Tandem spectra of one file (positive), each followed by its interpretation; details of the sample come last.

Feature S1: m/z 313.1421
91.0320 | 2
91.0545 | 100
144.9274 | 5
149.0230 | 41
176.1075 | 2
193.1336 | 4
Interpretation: Likely Benzyl butyl phthalate, CCCCOC(=O)c1ccccc1C(=O)OCc1ccccc1 or a close isomer (C19H20O4, [M+H]+). Confidence 0.86. Elutes at 1244 s. CE 35.
Candidates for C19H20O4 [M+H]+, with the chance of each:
- Benzyl butyl phthalate, CCCCOC(=O)c1ccccc1C(=O)OCc1ccccc1 0.86
- not listed 0.14
Peak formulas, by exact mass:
- 149.0230 = C8H5O3+
- 91.0545 = C7H7+

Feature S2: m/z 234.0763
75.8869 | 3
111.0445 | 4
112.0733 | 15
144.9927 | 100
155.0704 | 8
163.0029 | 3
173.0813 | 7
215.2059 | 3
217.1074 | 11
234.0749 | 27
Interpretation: Tentatively C[N+](C)(CCO)CCCS(=O)(=O)[O-] (C7H17NO4S, [M+Na]+). Likely class: Organic sulfonic acids and derivatives. Confidence 0.59. Elutes at 1247 s. CE 35.
Candidates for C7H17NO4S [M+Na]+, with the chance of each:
- C[N+](C)(CCO)CCCS(=O)(=O)[O-] 0.59
- not listed 0.41
Peak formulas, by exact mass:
- 234.0749 = C7H17NNaO4S+ precursor
- 144.9927 = C3H6NaO3S+
- 112.0733 = C4H11NNaO+
- 111.0445 = C6H7O2+

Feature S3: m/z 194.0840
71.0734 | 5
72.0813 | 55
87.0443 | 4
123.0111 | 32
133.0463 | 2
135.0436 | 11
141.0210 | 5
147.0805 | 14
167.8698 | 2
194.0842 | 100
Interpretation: Tentative composition C7H16NO3S+. Confidence 0.77. Elutes at 1250 s. CE 35.
Peak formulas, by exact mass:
- 194.0842 = C7H16NO3S+ precursor
- 123.0111 = C3H7O3S+
- 87.0443 = C4H7O2+
- 72.0813 = C4H10N+

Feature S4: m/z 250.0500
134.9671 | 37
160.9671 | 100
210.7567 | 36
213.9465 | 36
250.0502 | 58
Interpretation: Likely inorganic or metal-containing ion. Confidence 0.65. Elutes at 1251 s. CE 35.

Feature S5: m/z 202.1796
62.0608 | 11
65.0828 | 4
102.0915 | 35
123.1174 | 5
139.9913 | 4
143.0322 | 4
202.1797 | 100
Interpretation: [M+H]+ of C11H23NO2, probably 4-Hydroxy-1-(2-hydroxyethyl)-2,2,6,6-tetramethylpiperidine, CC1(C)CC(O)CC(C)(C)N1CCO. Likely class: Piperidines. Confidence 0.76. Elutes at 1251 s. CE 35.
Candidates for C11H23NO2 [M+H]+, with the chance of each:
- 4-Hydroxy-1-(2-hydroxyethyl)-2,2,6,6-tetramethylpiperidine, CC1(C)CC(O)CC(C)(C)N1CCO 0.76
- 1-(2-hydroxyethyl)-2,2,5,6-tetramethylpiperidin-4-ol, CC1C(O)CC(C)(C)N(CCO)C1C 0.04
- 1-(2-hydroxyethyl)-2,2,5,5-tetramethylpiperidin-4-ol, CC1(C)CN(CCO)C(C)(C)CC1O 0.04
- not listed 0.16
Peak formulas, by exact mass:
- 202.1797 = C11H24NO2+ precursor
- 123.1174 = C9H15+
- 102.0915 = C5H12NO+
- 62.0608 = C2H8NO+

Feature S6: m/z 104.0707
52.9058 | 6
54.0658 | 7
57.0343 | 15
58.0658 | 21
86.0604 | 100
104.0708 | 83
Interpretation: Tentatively 3-aminoisobutanoic acid, CC(CN)C(=O)O (C4H9NO2, [M+H]+). Confidence 0.62. Elutes at 1254 s. CE 35.
Candidates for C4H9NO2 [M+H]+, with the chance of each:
- 3-aminoisobutanoic acid, CC(CN)C(=O)O 0.62
- not listed 0.38
Peak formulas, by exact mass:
- 104.0708 = C4H10NO2+ precursor
- 86.0604 = C4H8NO+
- 58.0658 = C3H8N+
- 57.0343 = C3H5O+

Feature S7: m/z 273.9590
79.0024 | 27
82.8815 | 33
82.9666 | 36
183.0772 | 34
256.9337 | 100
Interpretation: Tentative composition C12H4Cl2FNNa+. A better scan would help confirm this. Confidence 0.70. Elutes at 1254 s. CE 35.

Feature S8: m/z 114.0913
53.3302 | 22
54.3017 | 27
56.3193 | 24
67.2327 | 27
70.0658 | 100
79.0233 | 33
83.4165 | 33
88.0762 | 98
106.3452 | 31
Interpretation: Ion C6H12NO+, likely [M+H]+ of C6H11NO; structure open. Confidence 0.77. Elutes at 1258 s. CE 35.
Candidates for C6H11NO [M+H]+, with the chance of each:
- 2,4,5-trimethyl-2,5-dihydro-1,3-oxazole, CC1=NC(C)OC1C 0.26
- not listed 0.74
Peak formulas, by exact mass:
- 88.0762 = C4H10NO+
- 70.0658 = C4H8N+

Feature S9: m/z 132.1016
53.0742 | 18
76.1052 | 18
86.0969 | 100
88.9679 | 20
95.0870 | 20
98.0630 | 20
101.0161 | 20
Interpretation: Ion C6H14NO2+, likely [M+H]+ of C6H13NO2; structure open. Elutes at 1258 s. CE 35.

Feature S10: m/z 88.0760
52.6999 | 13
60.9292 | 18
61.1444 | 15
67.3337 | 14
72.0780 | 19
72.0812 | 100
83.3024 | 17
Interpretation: Ion formula C4H10NO+; adduct and structure open. A better scan would help confirm this. Elutes at 1261 s. CE 35.

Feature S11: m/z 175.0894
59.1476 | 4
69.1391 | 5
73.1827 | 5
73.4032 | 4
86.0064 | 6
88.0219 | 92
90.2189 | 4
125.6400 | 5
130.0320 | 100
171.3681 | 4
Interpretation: Tentatively N,N-dimethylmorpholine-4-carbothioamide, CN(C)C(=S)N1CCOCC1 (C7H14N2OS, [M+H]+). Confidence 0.59. Elutes at 1261 s. CE 35.
Candidates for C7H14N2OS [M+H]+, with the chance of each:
- N,N-dimethylmorpholine-4-carbothioamide, CN(C)C(=S)N1CCOCC1 0.59
- not listed 0.41
Peak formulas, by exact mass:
- 130.0320 = C5H8NOS+
- 88.0219 = C3H6NS+
- 86.0064 = C3H4NS+

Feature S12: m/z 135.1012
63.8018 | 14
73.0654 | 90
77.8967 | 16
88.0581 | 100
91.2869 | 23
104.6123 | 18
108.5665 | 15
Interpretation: Ion C6H15O3+, likely [M+H]+ of C6H14O3; structure open. Much of the strong signal is not assigned to this ion. Elutes at 1265 s. CE 35.

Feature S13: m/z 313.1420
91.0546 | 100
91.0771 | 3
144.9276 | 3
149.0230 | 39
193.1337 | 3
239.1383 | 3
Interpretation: Likely Benzyl butyl phthalate, CCCCOC(=O)c1ccccc1C(=O)OCc1ccccc1 or a close isomer (C19H20O4, [M+H]+). Confidence 0.86. Elutes at 1269 s. CE 35.
Candidates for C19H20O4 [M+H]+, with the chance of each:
- Benzyl butyl phthalate, CCCCOC(=O)c1ccccc1C(=O)OCc1ccccc1 0.86
- not listed 0.14
Peak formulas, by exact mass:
- 149.0230 = C8H5O3+
- 91.0546 = C7H7+

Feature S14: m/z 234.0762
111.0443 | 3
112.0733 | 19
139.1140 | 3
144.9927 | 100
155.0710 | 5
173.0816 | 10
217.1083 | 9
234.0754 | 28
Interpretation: Tentatively C[N+](C)(CCO)CCCS(=O)(=O)[O-] (C7H17NO4S, [M+Na]+). Confidence 0.59. Elutes at 1272 s. CE 35.
Candidates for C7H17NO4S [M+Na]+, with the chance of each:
- C[N+](C)(CCO)CCCS(=O)(=O)[O-] 0.59
- not listed 0.41
Peak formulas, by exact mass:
- 234.0754 = C7H17NNaO4S+ precursor
- 144.9927 = C3H6NaO3S+
- 112.0733 = C4H11NNaO+

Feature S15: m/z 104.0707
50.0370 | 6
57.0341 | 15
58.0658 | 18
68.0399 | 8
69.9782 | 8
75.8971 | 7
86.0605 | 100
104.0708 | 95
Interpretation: Tentatively 3-aminoisobutanoic acid, CC(CN)C(=O)O (C4H9NO2, [M+H]+). Confidence 0.62. Elutes at 1275 s. CE 35.
Candidates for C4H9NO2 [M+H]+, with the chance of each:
- 3-aminoisobutanoic acid, CC(CN)C(=O)O 0.62
- not listed 0.38
Peak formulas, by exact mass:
- 104.0708 = C4H10NO2+ precursor
- 86.0605 = C4H8NO+
- 58.0658 = C3H8N+
- 57.0341 = C3H5O+

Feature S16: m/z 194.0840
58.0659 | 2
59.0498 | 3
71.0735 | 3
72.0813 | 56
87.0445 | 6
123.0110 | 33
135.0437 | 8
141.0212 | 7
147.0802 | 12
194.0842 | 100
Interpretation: Tentative composition C7H16NO3S+. Confidence 0.77. Elutes at 1276 s. CE 35.
Peak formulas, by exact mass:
- 194.0842 = C7H16NO3S+ precursor
- 123.0110 = C3H7O3S+
- 87.0445 = C4H7O2+
- 72.0813 = C4H10N+
- 59.0498 = C3H7O+
- 58.0659 = C3H8N+

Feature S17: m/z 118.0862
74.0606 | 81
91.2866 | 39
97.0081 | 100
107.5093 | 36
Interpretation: Ion formula C5H12NO2+; adduct and structure open. A better scan would help confirm this. Much of the strong signal is not assigned to this ion. Elutes at 1279 s. CE 35.

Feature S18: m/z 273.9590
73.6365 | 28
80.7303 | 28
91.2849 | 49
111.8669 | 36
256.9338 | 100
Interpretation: Tentative composition C12H4Cl2FNNa+. A better scan would help confirm this. Much of the strong signal is not assigned to this ion. Elutes at 1279 s. CE 35.

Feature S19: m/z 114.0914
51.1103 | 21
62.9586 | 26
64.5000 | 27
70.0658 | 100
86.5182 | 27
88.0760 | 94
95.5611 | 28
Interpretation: Ion C6H12NO+, likely [M+H]+ of C6H11NO; structure open. Confidence 0.72. Elutes at 1282 s. CE 35.
Candidates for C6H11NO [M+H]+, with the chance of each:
- 2,4,5-trimethyl-2,5-dihydro-1,3-oxazole, CC1=NC(C)OC1C 0.26
- not listed 0.74
Peak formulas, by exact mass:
- 88.0760 = C4H10NO+
- 70.0658 = C4H8N+

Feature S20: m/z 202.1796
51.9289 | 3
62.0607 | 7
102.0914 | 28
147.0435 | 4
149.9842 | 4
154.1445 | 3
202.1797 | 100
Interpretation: [M+H]+ of C11H23NO2, probably 4-Hydroxy-1-(2-hydroxyethyl)-2,2,6,6-tetramethylpiperidine, CC1(C)CC(O)CC(C)(C)N1CCO. Confidence 0.75. Elutes at 1282 s. CE 35.
Candidates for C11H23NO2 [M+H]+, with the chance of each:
- 4-Hydroxy-1-(2-hydroxyethyl)-2,2,6,6-tetramethylpiperidine, CC1(C)CC(O)CC(C)(C)N1CCO 0.75
- not listed 0.25
Peak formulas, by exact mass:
- 202.1797 = C11H24NO2+ precursor
- 102.0914 = C5H12NO+
- 62.0607 = C2H8NO+

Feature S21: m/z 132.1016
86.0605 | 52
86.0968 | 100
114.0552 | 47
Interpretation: Ion C6H14NO2+, likely [M+H]+ of C6H13NO2; structure open. Confidence 0.77. Elutes at 1283 s. CE 35.
Candidates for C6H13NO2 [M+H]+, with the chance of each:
- Isoleucine, CCC(C)C(N)C(=O)O 0.26
- Leucine, CC(C)CC(N)C(=O)O 0.04
- not listed 0.70
Peak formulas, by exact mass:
- 86.0968 = C5H12N+
- 86.0605 = C4H8NO+

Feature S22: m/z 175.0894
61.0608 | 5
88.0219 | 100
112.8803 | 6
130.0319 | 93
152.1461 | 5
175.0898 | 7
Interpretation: Tentatively N,N-dimethylmorpholine-4-carbothioamide, CN(C)C(=S)N1CCOCC1 (C7H14N2OS, [M+H]+). A better scan would help confirm this. Confidence 0.55. Elutes at 1286 s. CE 35.
Candidates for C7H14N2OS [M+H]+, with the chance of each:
- N,N-dimethylmorpholine-4-carbothioamide, CN(C)C(=S)N1CCOCC1 0.55
- not listed 0.45
Peak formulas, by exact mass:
- 175.0898 = C7H15N2OS+ precursor
- 130.0319 = C5H8NOS+
- 88.0219 = C3H6NS+

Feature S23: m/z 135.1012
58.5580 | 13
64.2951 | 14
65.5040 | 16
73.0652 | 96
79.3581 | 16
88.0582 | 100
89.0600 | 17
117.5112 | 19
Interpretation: Ion C6H15O3+, likely [M+H]+ of C6H14O3; structure open. Much of the strong signal is not assigned to this ion. Elutes at 1289 s. CE 35.

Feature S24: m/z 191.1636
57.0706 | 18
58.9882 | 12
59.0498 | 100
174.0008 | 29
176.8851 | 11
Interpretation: Ion C10H23O3+, likely [M+H]+ of C10H22O3; structure open. Confidence 0.84. Elutes at 1289 s. CE 35.
Candidates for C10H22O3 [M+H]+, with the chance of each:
- 3-(3-butoxypropoxy)propan-1-ol, CCCCOCCCOCCCO (in silico) 0.11
- 3-[3-(2-methylpropoxy)propoxy]propan-1-ol, CC(C)COCCCOCCCO 0.03
- not listed 0.86
Peak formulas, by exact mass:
- 59.0498 = C3H7O+
- 57.0706 = C4H9+

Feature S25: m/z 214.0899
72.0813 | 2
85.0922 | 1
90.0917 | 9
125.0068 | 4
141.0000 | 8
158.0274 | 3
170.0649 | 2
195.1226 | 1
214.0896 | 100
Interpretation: Tentative composition C7H18NO4S+. What was isolated is the M+2 isotope of that ion. Elutes at 1293 s. CE 35.

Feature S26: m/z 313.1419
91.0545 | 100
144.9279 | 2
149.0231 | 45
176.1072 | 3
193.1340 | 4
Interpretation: Likely Benzyl butyl phthalate, CCCCOC(=O)c1ccccc1C(=O)OCc1ccccc1 or a close isomer (C19H20O4, [M+H]+). Confidence 0.86. Elutes at 1293 s. CE 35.
Candidates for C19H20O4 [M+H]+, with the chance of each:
- Benzyl butyl phthalate, CCCCOC(=O)c1ccccc1C(=O)OCc1ccccc1 0.86
- not listed 0.14
Peak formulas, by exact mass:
- 149.0231 = C8H5O3+
- 91.0545 = C7H7+

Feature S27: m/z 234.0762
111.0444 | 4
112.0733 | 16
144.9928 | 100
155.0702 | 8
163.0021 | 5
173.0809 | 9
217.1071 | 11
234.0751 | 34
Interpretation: Tentatively C[N+](C)(CCO)CCCS(=O)(=O)[O-] (C7H17NO4S, [M+Na]+). Likely class: Organic sulfonic acids and derivatives. Confidence 0.59. Elutes at 1296 s. CE 35.
Candidates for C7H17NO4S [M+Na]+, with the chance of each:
- C[N+](C)(CCO)CCCS(=O)(=O)[O-] 0.59
- not listed 0.41
Peak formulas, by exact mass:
- 234.0751 = C7H17NNaO4S+ precursor
- 144.9928 = C3H6NaO3S+
- 112.0733 = C4H11NNaO+

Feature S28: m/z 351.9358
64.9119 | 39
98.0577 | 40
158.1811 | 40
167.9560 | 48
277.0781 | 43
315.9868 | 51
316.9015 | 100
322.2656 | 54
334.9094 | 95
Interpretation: Likely inorganic or metal-containing ion. Confidence 0.65. Elutes at 1296 s. CE 35.

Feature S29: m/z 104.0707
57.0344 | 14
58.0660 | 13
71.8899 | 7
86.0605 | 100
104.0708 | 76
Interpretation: Tentatively 3-aminoisobutanoic acid, CC(CN)C(=O)O (C4H9NO2, [M+H]+). Confidence 0.62. Elutes at 1299 s. CE 35.
Candidates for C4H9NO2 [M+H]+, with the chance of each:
- 3-aminoisobutanoic acid, CC(CN)C(=O)O 0.62
- not listed 0.38
Peak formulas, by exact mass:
- 104.0708 = C4H10NO2+ precursor
- 86.0605 = C4H8NO+
- 58.0660 = C3H8N+
- 57.0344 = C3H5O+

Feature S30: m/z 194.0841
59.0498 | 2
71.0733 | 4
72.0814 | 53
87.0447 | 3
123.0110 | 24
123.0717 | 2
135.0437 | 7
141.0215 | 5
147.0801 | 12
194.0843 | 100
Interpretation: Tentative composition C7H16NO3S+. Confidence 0.77. Elutes at 1300 s. CE 35.
Peak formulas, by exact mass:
- 194.0843 = C7H16NO3S+ precursor
- 123.0110 = C3H7O3S+
- 87.0447 = C4H7O2+
- 72.0814 = C4H10N+
- 59.0498 = C3H7O+

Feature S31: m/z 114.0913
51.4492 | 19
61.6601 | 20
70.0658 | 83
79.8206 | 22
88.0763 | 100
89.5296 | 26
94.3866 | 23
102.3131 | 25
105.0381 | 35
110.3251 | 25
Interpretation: Ion C6H12NO+, likely [M+H]+ of C6H11NO; structure open. Much of the strong signal is not assigned to this ion. Elutes at 1306 s. CE 35.

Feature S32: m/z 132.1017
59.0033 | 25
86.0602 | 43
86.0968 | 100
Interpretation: Ion C6H14NO2+, likely [M+H]+ of C6H13NO2; structure open. Confidence 0.77. The spectrum may be mixed. Elutes at 1307 s. CE 35.
Candidates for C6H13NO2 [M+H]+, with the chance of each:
- Isoleucine, CCC(C)C(N)C(=O)O 0.27
- Leucine, CC(C)CC(N)C(=O)O 0.04
- not listed 0.69
Peak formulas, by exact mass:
- 86.0968 = C5H12N+
- 86.0602 = C4H8NO+

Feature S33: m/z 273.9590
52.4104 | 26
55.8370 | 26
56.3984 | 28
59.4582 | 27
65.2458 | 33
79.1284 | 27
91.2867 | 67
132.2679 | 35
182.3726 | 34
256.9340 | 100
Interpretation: Tentative composition C5H6ClN5NaOS2+. A better scan would help confirm this. Much of the strong signal is not assigned to this ion. Elutes at 1307 s. CE 35.

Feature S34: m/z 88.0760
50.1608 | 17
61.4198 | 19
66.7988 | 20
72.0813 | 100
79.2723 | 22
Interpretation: Ion formula C4H10NO+; adduct and structure open. A better scan would help confirm this. Elutes at 1310 s. CE 35.

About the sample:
Species: Mus musculus
MS platform: Thermo Q Exactive Orbitrap
Material: maternal serum
Health: normal pregnancy (euglycemic)
Treatment: 13C-glucose infusion of dam for 3 hours
Time: embryonic day 10
Genotype: wild type dam
Dataset: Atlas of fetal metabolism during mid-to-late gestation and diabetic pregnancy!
